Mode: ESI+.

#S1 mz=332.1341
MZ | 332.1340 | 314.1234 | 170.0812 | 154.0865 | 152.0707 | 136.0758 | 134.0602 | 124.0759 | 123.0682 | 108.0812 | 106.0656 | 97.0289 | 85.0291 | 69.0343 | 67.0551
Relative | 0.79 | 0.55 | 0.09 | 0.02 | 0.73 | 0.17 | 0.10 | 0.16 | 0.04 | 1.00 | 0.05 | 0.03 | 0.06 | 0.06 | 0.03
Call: Tentatively Pyridoxine + O-Hex, Cc1ncc(COC2OC(CO)C(O)C(O)C2O)c(CO)c1O or a related isomer (C14H21NO8, [M+H]+). Likely class: Pyridines and derivatives.
Candidates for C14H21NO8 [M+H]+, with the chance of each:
0.24 Pyridoxine + O-Hex, Cc1ncc(COC2OC(CO)C(O)C(O)C2O)c(CO)c1O
0.06 Cc1ncc(COCC2OC(O)C(O)C(O)C2O)c(CO)c1O
0.04 Cc1ncc(COC2(CO)OC(CO)C(O)C2O)c(CO)c1O
0.66 not listed
Peak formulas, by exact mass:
m/z 332.1340 C14H22NO8+ precursor
m/z 170.0812 C8H12NO3+ (loss of C6H10O5)
m/z 152.0707 C8H10NO2+ (loss of C6H12O6)
m/z 136.0758 C8H10NO+ (loss of C6H12O7)
m/z 134.0602 C8H8NO+ (loss of C6H14O7)
m/z 124.0759 C7H10NO+
m/z 108.0812 C7H10N+
m/z 106.0656 C7H8N+
m/z 85.0291 C4H5O2+
m/z 69.0343 C4H5O+

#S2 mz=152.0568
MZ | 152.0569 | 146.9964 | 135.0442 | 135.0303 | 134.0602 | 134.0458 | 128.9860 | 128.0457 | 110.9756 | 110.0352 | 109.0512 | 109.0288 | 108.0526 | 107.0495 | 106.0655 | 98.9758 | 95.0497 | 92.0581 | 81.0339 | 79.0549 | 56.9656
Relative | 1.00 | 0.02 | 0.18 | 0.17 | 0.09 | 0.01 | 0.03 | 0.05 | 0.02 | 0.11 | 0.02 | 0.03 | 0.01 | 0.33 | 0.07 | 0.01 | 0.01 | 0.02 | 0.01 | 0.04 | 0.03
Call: Tentative composition C5H6N5O+.

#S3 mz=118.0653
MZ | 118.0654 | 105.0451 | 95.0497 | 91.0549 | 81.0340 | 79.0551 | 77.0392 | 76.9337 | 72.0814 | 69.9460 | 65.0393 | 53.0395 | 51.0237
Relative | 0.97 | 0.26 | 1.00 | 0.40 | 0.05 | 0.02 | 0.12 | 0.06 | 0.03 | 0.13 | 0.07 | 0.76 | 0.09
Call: Tentative composition C8H8N+.

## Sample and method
Instrument: Q Exactive Orbitrap
